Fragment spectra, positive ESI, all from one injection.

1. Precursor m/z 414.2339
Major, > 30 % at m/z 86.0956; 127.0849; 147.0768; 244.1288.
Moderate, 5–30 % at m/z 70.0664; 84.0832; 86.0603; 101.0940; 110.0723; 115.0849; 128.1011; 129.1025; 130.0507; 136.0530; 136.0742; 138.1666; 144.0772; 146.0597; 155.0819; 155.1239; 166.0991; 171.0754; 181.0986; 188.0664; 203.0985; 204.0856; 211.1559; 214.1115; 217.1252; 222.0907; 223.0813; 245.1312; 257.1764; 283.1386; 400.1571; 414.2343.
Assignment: Neutral losses: C8H13NO5 to 211.1559. Fragments with one fitting formula: 115.0849 C5H11N2O+, 86.0956 C5H12N+, 86.0603 C4H8NO+. Retention time: 154 s.

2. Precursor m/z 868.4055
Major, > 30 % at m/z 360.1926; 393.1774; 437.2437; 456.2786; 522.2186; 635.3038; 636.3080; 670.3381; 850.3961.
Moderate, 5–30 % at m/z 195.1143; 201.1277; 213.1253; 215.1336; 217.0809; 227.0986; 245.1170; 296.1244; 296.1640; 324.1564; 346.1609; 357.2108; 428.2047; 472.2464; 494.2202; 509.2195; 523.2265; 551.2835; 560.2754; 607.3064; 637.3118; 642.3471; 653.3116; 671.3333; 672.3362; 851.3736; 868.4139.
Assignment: Neutral losses: NH3 to 851.3736, H2O to 850.3961. Retention time: 199 s.

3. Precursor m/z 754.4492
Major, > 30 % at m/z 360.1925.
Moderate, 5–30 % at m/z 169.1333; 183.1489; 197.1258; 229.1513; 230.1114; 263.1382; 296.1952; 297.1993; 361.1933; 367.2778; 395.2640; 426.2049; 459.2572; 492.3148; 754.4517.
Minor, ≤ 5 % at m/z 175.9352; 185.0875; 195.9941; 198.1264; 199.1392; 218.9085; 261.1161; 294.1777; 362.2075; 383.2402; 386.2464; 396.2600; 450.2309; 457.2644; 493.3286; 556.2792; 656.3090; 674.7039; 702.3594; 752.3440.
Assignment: Ion C39H60N7O8+, likely [M+H]+ of C39H59N7O8; structure open. Likely class: Polypeptides. Confidence 0.87. Retention time: 252 s.
Chance of each structure for C39H59N7O8 [M+H]+: CC(C)C(N)C(=O)N1CCCC1C(=O)NC(C(=O)NC(C(=O)N1CCCC1C(=O)N1CCCC1C(=O)NC(Cc1ccccc1)C(=O)O)C(C)C)C(C)C (in silico) 0.19; CC(C)C(NC(=O)C1CCCN1)C(=O)NC(C(=O)NC(C(=O)N1CCCC1C(=O)N1CCCC1C(=O)NC(Cc1ccccc1)C(=O)O)C(C)C)C(C)C (in silico) 0.03; none of these 0.78
Annotated peaks: 754.4517 C39H60N7O8+ (precursor); 426.2049 C17H28N7O6+; 296.1952 C15H26N3O3+; 263.1382 C14H19N2O3+; 183.1489 C10H19N2O+; 169.1333 C9H17N2O+

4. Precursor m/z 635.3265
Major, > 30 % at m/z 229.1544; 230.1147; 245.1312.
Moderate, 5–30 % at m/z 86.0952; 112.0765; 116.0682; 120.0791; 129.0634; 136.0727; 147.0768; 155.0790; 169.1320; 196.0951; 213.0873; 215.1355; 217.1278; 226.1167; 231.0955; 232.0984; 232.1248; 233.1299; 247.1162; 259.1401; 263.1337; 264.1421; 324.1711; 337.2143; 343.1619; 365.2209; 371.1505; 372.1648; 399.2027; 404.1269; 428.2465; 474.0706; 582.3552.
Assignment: Fragments with one fitting formula: 112.0765 C6H10NO+, 86.0952 C5H12N+. Retention time: 254 s.

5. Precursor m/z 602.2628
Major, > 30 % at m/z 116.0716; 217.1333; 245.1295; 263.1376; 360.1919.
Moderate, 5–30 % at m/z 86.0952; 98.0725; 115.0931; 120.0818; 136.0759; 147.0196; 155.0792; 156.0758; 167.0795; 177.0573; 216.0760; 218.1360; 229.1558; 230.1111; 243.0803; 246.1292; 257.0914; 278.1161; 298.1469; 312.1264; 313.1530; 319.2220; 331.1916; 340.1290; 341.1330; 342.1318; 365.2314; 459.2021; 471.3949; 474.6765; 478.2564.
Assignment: Ion C29H40N5O7S+, likely [M+H]+ of C29H39N5O7S; structure open. This scan alone may not settle the call. Confidence 0.90. Retention time: 254 s.
Chance of each structure for C29H39N5O7S [M+H]+: CSCCC(NC(=O)C1CCC(=O)N1)C(=O)N1CCCC1C(=O)NC(Cc1ccccc1)C(=O)N1CCCC1C(=O)O (in silico) 0.12; none of these 0.88
Annotated peaks: 319.2220 C15H31N2O5+; 298.1469 C15H24NO3S+; 263.1376 C14H19N2O3+; 246.1292 C15H20NS+; 217.1333 C13H17N2O+; 177.0573 C7H13O3S+; 156.0758 C6H10N3O2+; 136.0759 C8H10NO+; 86.0952 C5H12N+

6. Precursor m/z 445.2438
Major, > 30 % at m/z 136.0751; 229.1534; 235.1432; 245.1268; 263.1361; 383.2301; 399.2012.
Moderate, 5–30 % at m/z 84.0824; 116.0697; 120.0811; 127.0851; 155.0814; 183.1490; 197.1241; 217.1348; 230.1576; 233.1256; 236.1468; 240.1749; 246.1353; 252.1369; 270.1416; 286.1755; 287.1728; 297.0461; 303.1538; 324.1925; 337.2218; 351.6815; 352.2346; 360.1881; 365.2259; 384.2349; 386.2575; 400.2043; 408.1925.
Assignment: Neutral losses: C2H6O to 399.2012. Fragments with one fitting formula: 120.0811 C8H10N+, 116.0697 C5H10NO2+. Retention time: 257 s.

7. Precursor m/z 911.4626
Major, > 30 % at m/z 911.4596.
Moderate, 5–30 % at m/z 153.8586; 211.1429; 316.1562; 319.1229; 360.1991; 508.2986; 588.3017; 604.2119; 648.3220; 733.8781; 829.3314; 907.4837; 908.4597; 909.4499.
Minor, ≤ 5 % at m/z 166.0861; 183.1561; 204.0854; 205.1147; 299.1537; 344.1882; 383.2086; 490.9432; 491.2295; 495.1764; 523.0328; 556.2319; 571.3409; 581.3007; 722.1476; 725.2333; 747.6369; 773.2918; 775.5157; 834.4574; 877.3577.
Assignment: Tentatively CCC(C)C(NC(=O)C1CCCN1C(=O)CNC(=O)C1CCCN1C(=O)C(Cc1ccccc1)NC(=O)C1CCCN1C(=O)C(Cc1ccc(O)cc1)NC(=O)C(N)C(C)C)C(=O)O or a related isomer (C46H64N8O10, [M+Na]+). This ion alone may not settle the call. Confidence 0.50. Retention time: 259 s.
Annotated peaks: 911.4596 C46H64N8NaO10+ (precursor); 211.1429 C11H19N2O2+; 183.1561 C7H20N4Na+; 166.0861 C9H12NO2+

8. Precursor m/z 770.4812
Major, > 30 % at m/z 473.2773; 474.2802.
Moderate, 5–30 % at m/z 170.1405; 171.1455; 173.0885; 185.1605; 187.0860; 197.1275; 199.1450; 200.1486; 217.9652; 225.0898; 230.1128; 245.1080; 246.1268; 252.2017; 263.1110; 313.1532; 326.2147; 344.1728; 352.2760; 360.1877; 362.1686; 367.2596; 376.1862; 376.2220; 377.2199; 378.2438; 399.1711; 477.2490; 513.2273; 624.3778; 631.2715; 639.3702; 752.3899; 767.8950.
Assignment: Ion C40H64N7O8+, likely [M+H]+ of C40H63N7O8; structure open. This scan alone may not settle the call. Confidence 0.76. Retention time: 273 s.
Chance of each structure for C40H63N7O8 [M+H]+: CC(C)CC(NC(=O)C(Cc1ccccc1)NC(=O)C1CCCN1C(=O)C1CCCN1C(=O)C(NC(=O)C(NC(=O)C(N)C(C)C)C(C)C)C(C)C)C(=O)O (in silico) 0.11; none of these 0.89
Annotated peaks: 639.3702 C35H51N4O7+; 352.2760 C23H34N3+; 313.1532 C18H21N2O3+; 252.2017 C9H26N5O3+; 246.1268 C18H16N+; 225.0898 C15H13O2+; 200.1486 C8H18N5O+; 199.1450 C10H19N2O2+; 197.1275 C10H17N2O2+; 187.0860 C11H11N2O+

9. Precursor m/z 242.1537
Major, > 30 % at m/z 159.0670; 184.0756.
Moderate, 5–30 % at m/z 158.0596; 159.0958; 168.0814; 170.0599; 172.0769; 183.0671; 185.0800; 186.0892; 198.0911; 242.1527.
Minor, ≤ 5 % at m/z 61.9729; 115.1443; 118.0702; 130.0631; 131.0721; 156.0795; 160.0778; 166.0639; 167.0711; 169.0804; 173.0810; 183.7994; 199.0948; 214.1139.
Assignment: Formula candidates: C16H20NO+ (59% of fragment height). The first would be C16H19NO as [M+H]+. Under C16H20NO+: assigned ions: 198.0911 C13H12NO+, 186.0892 C12H12NO+, 184.0756 C12H10NO+, 170.0599 C11H8NO+, 168.0814 C12H10N+, 158.0596 C10H8NO+. Retention time: 324 s.

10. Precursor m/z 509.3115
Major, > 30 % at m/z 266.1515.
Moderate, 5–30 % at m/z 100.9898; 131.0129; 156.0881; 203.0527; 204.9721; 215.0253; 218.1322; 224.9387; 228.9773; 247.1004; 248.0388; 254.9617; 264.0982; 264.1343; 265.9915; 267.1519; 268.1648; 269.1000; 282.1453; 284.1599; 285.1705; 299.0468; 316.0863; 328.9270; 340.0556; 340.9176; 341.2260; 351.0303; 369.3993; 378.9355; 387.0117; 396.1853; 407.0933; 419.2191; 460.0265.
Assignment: Tentative composition C32H42N2NaO2+. This scan alone may not settle the call. Confidence 0.86. Retention time: 327 s.
Annotated peaks: 341.2260 C26H29+; 284.1599 C16H23NNaO2+; 282.1453 C16H21NNaO2+; 268.1648 C16H23NNaO+; 264.1343 C16H19NNaO+; 264.0982 C15H15NNaO2+

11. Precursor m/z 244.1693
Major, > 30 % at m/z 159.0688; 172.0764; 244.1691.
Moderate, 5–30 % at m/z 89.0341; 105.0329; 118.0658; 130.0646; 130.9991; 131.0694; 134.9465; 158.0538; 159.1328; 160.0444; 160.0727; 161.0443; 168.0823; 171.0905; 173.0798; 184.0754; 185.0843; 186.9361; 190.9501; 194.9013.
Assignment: Ion C16H22NO+, likely [M+H]+ of C16H21NO; structure open. Retention time: 343 s.

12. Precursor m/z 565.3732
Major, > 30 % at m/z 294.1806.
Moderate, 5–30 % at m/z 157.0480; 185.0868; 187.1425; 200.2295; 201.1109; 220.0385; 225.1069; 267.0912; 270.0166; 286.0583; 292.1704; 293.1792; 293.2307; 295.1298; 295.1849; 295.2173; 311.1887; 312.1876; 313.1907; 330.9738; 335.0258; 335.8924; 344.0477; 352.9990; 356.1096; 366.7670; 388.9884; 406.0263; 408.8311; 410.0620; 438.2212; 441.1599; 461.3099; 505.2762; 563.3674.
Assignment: Composition C36H50N2NaO2+; not identified further. This scan alone may not settle the call. Confidence 0.93. Retention time: 378 s.
Annotated peaks: 461.3099 C28H42N2NaO2+; 295.2173 C20H27N2+; 294.1806 C18H25NNaO+; 292.1704 C20H22NO+; 267.0912 C19H11N2+; 187.1425 C9H19N2O2+

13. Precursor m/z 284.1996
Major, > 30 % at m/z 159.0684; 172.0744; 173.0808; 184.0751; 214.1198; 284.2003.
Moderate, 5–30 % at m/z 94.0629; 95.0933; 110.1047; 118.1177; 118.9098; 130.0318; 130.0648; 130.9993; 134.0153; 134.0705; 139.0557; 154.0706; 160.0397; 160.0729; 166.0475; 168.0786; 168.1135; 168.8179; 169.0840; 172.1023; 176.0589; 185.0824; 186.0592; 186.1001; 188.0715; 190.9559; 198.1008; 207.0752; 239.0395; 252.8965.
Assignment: Fragments with one fitting formula: 130.0648 C9H8N+. Formula candidates: C19H26NO+ (33% of fragment height). Retention time: 399 s.

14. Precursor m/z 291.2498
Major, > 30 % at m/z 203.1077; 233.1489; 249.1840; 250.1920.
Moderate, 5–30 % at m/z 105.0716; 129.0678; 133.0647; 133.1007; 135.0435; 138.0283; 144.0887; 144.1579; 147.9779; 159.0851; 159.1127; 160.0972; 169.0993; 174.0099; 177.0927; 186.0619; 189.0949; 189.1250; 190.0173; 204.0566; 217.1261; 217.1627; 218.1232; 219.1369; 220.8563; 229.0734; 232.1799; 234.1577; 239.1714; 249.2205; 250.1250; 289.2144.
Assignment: Unassigned. Retention time: 401 s.

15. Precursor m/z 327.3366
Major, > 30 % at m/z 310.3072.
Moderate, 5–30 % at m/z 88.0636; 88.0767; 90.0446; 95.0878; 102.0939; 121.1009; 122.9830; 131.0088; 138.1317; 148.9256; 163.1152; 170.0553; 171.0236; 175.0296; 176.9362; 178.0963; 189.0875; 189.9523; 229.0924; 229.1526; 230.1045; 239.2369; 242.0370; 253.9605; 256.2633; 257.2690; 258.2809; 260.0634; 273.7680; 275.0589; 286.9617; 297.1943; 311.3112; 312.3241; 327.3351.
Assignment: Ion C20H43N2O+, likely [M+H]+ of C20H42N2O; structure open. Confidence 0.79. Retention time: 404 s.
Chance of each structure for C20H42N2O [M+H]+: N-(2-aminoethyl)octadecanamide, CCCCCCCCCCCCCCCCCC(=O)NCCN 0.15; palmitoylputrescine, CCCCCCCCCCCCCCCC(=O)NCCCCN 0.08; 4-amino-N-hexadecylbutanamide, CCCCCCCCCCCCCCCCNC(=O)CCCN 0.04; none of these 0.73
Annotated peaks: 327.3351 C20H43N2O+ (precursor); 310.3072 C20H40NO+ (loss of NH3); 256.2633 C16H34NO+ (loss of C4H9N); 239.2369 C16H31O+ (loss of C4H12N2); 121.1009 C9H13+; 88.0767 C4H10NO+

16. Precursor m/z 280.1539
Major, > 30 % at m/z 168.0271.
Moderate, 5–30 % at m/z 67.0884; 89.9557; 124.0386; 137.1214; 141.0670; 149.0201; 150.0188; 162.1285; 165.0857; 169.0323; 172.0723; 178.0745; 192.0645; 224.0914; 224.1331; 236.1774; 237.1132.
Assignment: Tentative composition C15H22NO4+. Some main peaks are unassigned, so the spectrum may be mixed. Retention time: 437 s.

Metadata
Organism or sample type: Pseudomonas aeruginosa
Acquired on: maXis
Preparation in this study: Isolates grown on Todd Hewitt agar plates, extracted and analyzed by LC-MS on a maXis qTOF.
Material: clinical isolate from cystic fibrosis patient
Medium: Todd Hewitt agar
Dataset: CF Strains Todd Hewitt Agar
Accession: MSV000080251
